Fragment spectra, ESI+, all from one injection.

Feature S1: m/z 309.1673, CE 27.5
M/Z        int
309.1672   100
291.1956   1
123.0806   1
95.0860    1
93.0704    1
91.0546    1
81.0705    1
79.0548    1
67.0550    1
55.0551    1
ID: Best ion formula, uncertain: C15H26NaO5+. The call may need more than this one scan. (p = 0.58).
Annotated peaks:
- 309.1672: C15H26NaO5+ (precursor)
- 123.0806: C8H11O+
- 95.0860: C7H11+
- 93.0704: C7H9+
- 91.0546: C7H7+
- 81.0705: C6H9+
- 79.0548: C6H7+
- 67.0550: C5H7+
- 55.0551: C4H7+

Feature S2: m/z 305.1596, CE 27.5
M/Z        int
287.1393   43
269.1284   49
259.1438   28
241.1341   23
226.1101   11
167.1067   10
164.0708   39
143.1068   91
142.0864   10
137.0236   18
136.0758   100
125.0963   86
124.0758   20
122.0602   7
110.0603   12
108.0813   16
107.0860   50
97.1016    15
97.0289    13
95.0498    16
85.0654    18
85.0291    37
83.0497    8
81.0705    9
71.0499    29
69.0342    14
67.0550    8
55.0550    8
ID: Mass differences fit C6H10O5 to 143.1068, C6H12O6 to 125.0963. Small ions: 143.1068 C8H15O2+, 142.0864 C7H12NO2+, 136.0758 C8H10NO+, 125.0963 C8H13O+, 124.0758 C7H10NO+, 122.0602 C7H8NO+, 110.0603 C6H8NO+, 108.0813 C7H10N+, 107.0860 C8H11+, 97.1016 C7H13+, 97.0289 C5H5O2+, 95.0498 C6H7O+, 85.0654 C5H9O+, 83.0497 C5H7O+, 81.0705 C6H9+. Possible markers: 136.0758 (tyrosine immonium).

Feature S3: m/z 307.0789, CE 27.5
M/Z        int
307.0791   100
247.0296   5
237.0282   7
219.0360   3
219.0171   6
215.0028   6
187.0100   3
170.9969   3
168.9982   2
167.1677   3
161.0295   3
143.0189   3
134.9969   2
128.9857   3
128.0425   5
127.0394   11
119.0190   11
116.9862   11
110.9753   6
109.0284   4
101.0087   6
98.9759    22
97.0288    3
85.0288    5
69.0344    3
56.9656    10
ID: Small ions: 127.0394 C6H7O3+, 109.0284 C6H5O2+, 97.0288 C5H5O2+, 85.0288 C4H5O2+.

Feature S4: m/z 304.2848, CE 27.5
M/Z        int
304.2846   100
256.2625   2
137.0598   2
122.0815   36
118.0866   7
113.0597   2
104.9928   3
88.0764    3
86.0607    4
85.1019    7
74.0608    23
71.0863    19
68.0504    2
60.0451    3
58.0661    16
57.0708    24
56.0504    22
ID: Likely formula C17H37NO3 ([M+H]+, ion C17H38NO3+). Likely class: Organonitrogen compounds. (p = 0.83).
Structure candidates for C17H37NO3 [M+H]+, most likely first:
- N,N-bis(2-hydroxyethyl)tridecan-1-amine oxide, CCCCCCCCCCCCC[N+]([O-])(CCO)CCO, p=49%
- something else, p=51%
Annotated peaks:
- 304.2846: C17H38NO3+ (precursor)
- 122.0815: C4H12NO3+
- 118.0866: C5H12NO2+
- 113.0597: C6H9O2+
- 88.0764: C4H10NO+
- 86.0607: C4H8NO+
- 85.1019: C6H13+
- 74.0608: C3H8NO+
- 71.0863: C5H11+
- 68.0504: C4H6N+
- 60.0451: C2H6NO+
- 58.0661: C3H8N+
- 57.0708: C4H9+
- 56.0504: C3H6N+

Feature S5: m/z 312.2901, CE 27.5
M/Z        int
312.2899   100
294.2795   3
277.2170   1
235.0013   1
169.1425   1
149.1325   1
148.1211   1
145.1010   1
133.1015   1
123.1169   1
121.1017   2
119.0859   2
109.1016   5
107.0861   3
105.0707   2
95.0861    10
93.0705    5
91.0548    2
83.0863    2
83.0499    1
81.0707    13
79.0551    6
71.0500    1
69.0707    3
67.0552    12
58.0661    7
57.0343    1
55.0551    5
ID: Likely formula C19H37NO2 ([M+H]+, ion C19H38NO2+). (p = 0.78).
Annotated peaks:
- 312.2899: C19H38NO2+ (precursor)
- 294.2795: C19H36NO+ loss of H2O
- 149.1325: C11H17+
- 145.1010: C11H13+
- 133.1015: C10H13+
- 123.1169: C9H15+
- 121.1017: C9H13+
- 119.0859: C9H11+
- 109.1016: C8H13+
- 107.0861: C8H11+
- 105.0707: C8H9+
- 95.0861: C7H11+
- 93.0705: C7H9+
- 91.0548: C7H7+
- 83.0863: C6H11+
- 83.0499: C5H7O+
- 81.0707: C6H9+
- 79.0551: C6H7+
- 71.0500: C4H7O+
- 69.0707: C5H9+
- 67.0552: C5H7+
- 58.0661: C3H8N+
- 57.0343: C3H5O+
- 55.0551: C4H7+

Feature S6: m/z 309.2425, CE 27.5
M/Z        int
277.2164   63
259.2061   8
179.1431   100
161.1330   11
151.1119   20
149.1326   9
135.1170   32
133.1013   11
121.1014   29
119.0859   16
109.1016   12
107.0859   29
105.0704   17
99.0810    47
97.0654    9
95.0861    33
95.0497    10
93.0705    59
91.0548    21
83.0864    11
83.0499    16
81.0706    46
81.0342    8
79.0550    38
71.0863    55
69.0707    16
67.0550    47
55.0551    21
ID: A weak lead: FA 18:3;O methyl ester, C19H32O3, [M+H]+. (p = 0.65).
Annotated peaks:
- 277.2164: C18H29O2+ loss of CH4O
- 259.2061: C18H27O+ loss of CH6O2
- 179.1431: C12H19O+
- 161.1330: C12H17+
- 151.1119: C10H15O+
- 149.1326: C11H17+
- 135.1170: C10H15+
- 133.1013: C10H13+
- 121.1014: C9H13+
- 119.0859: C9H11+
- 109.1016: C8H13+
- 107.0859: C8H11+
- 105.0704: C8H9+
- 99.0810: C6H11O+
- 97.0654: C6H9O+
- 95.0861: C7H11+
- 95.0497: C6H7O+
- 93.0705: C7H9+
- 91.0548: C7H7+
- 83.0864: C6H11+
- 83.0499: C5H7O+
- 81.0706: C6H9+
- 81.0342: C5H5O+
- 79.0550: C6H7+
- 71.0863: C5H11+
- 69.0707: C5H9+
- 67.0550: C5H7+
- 55.0551: C4H7+

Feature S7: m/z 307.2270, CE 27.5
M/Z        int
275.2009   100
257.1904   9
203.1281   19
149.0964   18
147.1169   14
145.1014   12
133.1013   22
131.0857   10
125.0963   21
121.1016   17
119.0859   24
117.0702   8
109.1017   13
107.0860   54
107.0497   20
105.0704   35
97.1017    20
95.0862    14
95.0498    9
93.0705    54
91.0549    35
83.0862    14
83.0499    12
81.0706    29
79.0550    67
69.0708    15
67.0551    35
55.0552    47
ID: A weak lead: FA 18:4;O methyl ester, C19H30O3, [M+H]+. (p = 0.51).
Annotated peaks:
- 275.2009: C18H27O2+ loss of CH4O
- 257.1904: C18H25O+ loss of CH6O2
- 149.0964: C10H13O+
- 147.1169: C11H15+
- 145.1014: C11H13+
- 133.1013: C10H13+
- 131.0857: C10H11+
- 125.0963: C8H13O+
- 121.1016: C9H13+
- 119.0859: C9H11+
- 117.0702: C9H9+
- 109.1017: C8H13+
- 107.0860: C8H11+
- 107.0497: C7H7O+
- 105.0704: C8H9+
- 97.1017: C7H13+
- 95.0862: C7H11+
- 95.0498: C6H7O+
- 93.0705: C7H9+
- 91.0549: C7H7+
- 83.0862: C6H11+
- 83.0499: C5H7O+
- 81.0706: C6H9+
- 79.0550: C6H7+
- 69.0708: C5H9+
- 67.0551: C5H7+
- 55.0552: C4H7+

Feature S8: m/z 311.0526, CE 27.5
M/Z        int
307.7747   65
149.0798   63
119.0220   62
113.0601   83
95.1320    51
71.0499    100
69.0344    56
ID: Best ion formula, uncertain: C15H12NaO6+. Some main peaks are unassigned, so the spectrum may be mixed.

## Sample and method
Species named by the depositors: Bergenia purpurascens
Acquired on: Q Exactive
Dataset: Reference metabolome of Bergenia purpurascens, several tissues, redundant spectra removed
